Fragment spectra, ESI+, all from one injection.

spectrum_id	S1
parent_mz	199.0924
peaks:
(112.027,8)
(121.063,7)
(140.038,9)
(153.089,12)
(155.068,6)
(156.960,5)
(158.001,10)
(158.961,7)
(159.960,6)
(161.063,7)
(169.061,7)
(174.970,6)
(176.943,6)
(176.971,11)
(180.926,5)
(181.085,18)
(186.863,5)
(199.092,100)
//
Ion formula probably C8H16NaO4+. Another ion of the same compound would help confirm this. Retention time: 1.1 min.

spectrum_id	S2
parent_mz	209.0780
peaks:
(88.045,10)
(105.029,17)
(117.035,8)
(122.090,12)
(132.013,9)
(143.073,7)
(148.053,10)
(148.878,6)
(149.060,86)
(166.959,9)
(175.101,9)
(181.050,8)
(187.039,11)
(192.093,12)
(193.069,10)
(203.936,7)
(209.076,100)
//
Ion formula probably C9H14NaO4+. This scan alone may not settle the call. Estimated probability 0.75. Retention time: 1.1 min.
Assigned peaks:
209.076 C9H14NaO4+ (precursor)
149.060 C9H9O2+ (loss of H5NaO2)
105.029 C5H6NaO+

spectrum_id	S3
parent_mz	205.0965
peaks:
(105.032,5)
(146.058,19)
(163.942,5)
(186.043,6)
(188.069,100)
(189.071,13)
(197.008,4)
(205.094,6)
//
Likely Tryptophan, NC(Cc1c[nH]c2ccccc12)C(=O)O (C11H12N2O2, [M+H]+). Class: Indoles and derivatives. This scan alone may not settle the call. Estimated probability 0.72. Retention time: 1.3 min.
Ranked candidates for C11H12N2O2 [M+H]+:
Tryptophan, NC(Cc1c[nH]c2ccccc12)C(=O)O, p=0.72
something else, p=0.28
Assigned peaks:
205.094 C11H13N2O2+ (precursor)
188.069 C11H10NO2+ (loss of NH3)
146.058 C9H8NO+ (loss of C2H5NO)
105.032 C7H5O+

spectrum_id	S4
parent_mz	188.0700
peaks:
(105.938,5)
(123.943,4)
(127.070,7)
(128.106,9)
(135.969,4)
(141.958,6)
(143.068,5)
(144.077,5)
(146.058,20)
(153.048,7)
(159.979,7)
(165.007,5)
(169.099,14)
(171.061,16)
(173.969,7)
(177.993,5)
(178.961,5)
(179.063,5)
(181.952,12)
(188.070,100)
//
The ion is C11H10NO2+. This scan alone may not settle the call. Retention time: 1.3 min.

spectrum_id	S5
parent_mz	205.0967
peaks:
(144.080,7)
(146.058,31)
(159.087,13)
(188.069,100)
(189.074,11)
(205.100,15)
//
Likely Tryptophan, NC(Cc1c[nH]c2ccccc12)C(=O)O (C11H12N2O2, [M+H]+). Class: Indoles and derivatives. This scan alone may not settle the call. Estimated probability 0.72. Retention time: 1.3 min.
Ranked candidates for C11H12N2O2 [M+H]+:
Tryptophan, NC(Cc1c[nH]c2ccccc12)C(=O)O, p=0.72
something else, p=0.28
Assigned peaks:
188.069 C11H10NO2+ (loss of NH3)
144.080 C10H10N+ (loss of CH3NO2)

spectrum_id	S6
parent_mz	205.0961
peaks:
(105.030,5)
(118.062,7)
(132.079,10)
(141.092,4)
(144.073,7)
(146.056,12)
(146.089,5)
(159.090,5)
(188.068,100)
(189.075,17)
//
Likely Tryptophan, NC(Cc1c[nH]c2ccccc12)C(=O)O (C11H12N2O2, [M+H]+). Class: Indoles and derivatives. This scan alone may not settle the call. Estimated probability 0.72. Retention time: 1.4 min.
Ranked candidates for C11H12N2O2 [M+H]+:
Tryptophan, NC(Cc1c[nH]c2ccccc12)C(=O)O, p=0.72
something else, p=0.28
Assigned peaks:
188.068 C11H10NO2+ (loss of NH3)
159.090 C10H11N2+ tryptophan immonium
132.079 C9H10N+ (piece *Cc1c[nH]c2ccccc12)

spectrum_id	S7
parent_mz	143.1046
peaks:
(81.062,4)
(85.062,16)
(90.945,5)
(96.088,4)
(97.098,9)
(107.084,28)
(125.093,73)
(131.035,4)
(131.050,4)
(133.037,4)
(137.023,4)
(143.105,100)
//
Ion formula probably C6H16NaO2+. Another ion of the same compound would help confirm this. Estimated probability 0.82. Retention time: 1.4 min.
Assigned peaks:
143.105 C6H16NaO2+ (precursor)
125.093 C6H14NaO+ (loss of H2O)

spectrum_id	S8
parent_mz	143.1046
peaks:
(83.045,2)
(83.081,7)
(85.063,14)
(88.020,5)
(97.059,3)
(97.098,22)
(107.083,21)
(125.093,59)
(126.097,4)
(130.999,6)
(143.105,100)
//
Ion formula probably C6H16NaO2+. Another ion of the same compound would help confirm this. Estimated probability 0.83. Retention time: 1.4 min.
Assigned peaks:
143.105 C6H16NaO2+ (precursor)
125.093 C6H14NaO+ (loss of H2O)
83.045 C3H8NaO+ (loss of C3H8O)

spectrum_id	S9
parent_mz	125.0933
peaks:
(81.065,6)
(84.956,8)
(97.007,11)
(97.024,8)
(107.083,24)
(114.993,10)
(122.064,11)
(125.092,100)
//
Ion formula probably C6H14NaO+. This scan alone may not settle the call. Retention time: 1.5 min.

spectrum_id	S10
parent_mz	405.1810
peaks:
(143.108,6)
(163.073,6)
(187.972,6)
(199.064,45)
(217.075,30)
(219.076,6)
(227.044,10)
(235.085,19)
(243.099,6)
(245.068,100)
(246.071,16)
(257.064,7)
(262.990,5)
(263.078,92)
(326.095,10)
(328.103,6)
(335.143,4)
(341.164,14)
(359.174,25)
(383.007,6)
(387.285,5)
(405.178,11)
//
Ion formula probably C24H25N2O4+. This scan alone may not settle the call. Estimated probability 0.77. Retention time: 1.5 min.
Assigned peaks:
405.178 C24H25N2O4+ (precursor)
359.174 C23H23N2O2+ (loss of CH2O2)
341.164 C23H21N2O+ (loss of CH2O2 + H2O)
263.078 C16H11N2O2+
245.068 C16H9N2O+
243.099 C15H15O3+
235.085 C15H11N2O+
227.044 C12H7N2O3+
219.076 C11H11N2O3+
217.075 C15H9N2+
163.073 C10H11O2+

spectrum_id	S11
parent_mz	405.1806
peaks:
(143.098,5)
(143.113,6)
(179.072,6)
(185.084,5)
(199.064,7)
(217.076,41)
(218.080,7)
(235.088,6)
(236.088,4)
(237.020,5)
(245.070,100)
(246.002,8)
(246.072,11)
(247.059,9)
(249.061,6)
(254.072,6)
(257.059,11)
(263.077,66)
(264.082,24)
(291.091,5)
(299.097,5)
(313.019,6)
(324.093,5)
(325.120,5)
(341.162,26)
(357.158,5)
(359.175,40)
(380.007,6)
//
Ion formula probably C24H25N2O4+. This scan alone may not settle the call. Estimated probability 0.79. Retention time: 1.5 min.
Assigned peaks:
359.175 C23H23N2O2+ (loss of CH2O2)
357.158 C23H21N2O2+ (loss of CH4O2)
341.162 C23H21N2O+ (loss of CH2O2 + H2O)
291.091 C21H11N2+
263.077 C16H11N2O2+
245.070 C16H9N2O+
235.088 C15H11N2O+
217.076 C15H9N2+

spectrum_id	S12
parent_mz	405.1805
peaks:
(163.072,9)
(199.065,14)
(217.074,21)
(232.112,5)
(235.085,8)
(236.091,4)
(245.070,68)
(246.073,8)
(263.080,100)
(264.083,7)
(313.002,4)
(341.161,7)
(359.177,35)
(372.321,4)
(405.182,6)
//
Ion formula probably C24H25N2O4+. This scan alone may not settle the call. Estimated probability 0.77. Retention time: 1.5 min.
Assigned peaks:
405.182 C24H25N2O4+ (precursor)
359.177 C23H23N2O2+ (loss of CH2O2)
263.080 C16H11N2O2+
245.070 C16H9N2O+
236.091 C12H14NO4+
235.085 C15H11N2O+
232.112 C17H14N+
217.074 C15H9N2+
163.072 C5H11N2O4+

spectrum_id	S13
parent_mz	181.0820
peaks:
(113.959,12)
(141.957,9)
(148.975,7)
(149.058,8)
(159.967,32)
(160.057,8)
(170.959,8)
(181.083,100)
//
Likely inorganic or metal-containing ion. This scan alone may not settle the call. Estimated probability 0.75. Retention time: 1.7 min.

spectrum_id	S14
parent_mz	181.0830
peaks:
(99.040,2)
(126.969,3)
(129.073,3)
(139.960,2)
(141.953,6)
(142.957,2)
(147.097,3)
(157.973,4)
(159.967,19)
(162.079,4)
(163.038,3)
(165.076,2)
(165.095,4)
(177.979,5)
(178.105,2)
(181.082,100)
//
Likely inorganic or metal-containing ion. This scan alone may not settle the call. Estimated probability 0.76. Retention time: 1.7 min.

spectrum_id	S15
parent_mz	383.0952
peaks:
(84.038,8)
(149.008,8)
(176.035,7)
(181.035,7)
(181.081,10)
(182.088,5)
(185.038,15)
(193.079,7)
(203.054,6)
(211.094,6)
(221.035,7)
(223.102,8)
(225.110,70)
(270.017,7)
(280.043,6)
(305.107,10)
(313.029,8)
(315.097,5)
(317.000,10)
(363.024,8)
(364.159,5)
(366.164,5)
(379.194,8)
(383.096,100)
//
Ion formula probably C15H20NaO10+. This scan alone may not settle the call. Retention time: 1.7 min.

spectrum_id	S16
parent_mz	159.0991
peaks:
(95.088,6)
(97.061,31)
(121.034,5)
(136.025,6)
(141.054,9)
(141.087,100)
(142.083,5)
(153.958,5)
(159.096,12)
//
Ion formula probably C6H16NaO3+. Another ion of the same compound would help confirm this. Estimated probability 0.60. Retention time: 1.7 min.
Assigned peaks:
141.087 C6H14NaO2+ (loss of H2O)
97.061 C4H10NaO+ (loss of C2H6O2)

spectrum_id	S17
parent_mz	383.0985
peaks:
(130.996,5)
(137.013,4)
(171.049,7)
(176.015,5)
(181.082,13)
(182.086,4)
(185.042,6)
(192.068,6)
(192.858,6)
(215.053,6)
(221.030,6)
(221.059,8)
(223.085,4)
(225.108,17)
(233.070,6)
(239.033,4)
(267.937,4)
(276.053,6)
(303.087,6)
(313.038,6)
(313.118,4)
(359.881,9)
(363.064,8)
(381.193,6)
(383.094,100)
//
Ion formula probably C15H20NaO10+. This scan alone may not settle the call. Retention time: 1.7 min.

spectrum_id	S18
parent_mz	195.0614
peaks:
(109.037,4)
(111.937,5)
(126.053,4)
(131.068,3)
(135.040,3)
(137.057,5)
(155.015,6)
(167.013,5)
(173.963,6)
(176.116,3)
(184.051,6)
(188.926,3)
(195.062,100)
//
Ion formula probably C8H12NaO4+. This scan alone may not settle the call. Retention time: 1.9 min.

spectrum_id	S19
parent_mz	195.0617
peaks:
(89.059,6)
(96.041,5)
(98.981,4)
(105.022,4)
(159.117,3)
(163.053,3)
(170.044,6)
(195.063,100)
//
Ion formula probably C8H12NaO4+. This scan alone may not settle the call. Retention time: 1.9 min.

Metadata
Sample origin: Homo sapiens
MS platform: maXis
Clinical group: healthy
Material: skin
Project: DrugMetabolism
Accession: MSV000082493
